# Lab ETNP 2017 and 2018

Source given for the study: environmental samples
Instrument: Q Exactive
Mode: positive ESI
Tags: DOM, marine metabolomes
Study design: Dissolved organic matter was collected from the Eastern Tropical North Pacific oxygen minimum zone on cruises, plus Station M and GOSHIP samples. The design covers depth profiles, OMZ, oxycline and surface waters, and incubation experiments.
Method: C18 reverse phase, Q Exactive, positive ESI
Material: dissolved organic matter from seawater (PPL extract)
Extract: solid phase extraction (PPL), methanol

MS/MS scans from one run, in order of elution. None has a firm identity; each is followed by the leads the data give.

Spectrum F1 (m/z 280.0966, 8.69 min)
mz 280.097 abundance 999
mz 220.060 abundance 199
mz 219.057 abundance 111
Tentative composition C18H16OP+. What was isolated is the M+1 isotope of that ion.

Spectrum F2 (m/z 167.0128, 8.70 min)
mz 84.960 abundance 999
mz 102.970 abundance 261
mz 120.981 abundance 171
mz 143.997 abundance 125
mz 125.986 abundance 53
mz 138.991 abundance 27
Reads as inorganic or metal-containing ion.

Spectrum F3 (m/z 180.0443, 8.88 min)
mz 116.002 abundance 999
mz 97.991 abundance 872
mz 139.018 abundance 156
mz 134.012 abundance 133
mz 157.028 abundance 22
Probably not a sample metabolite as such: calcium adduct ion, CaC6H10N3O+.
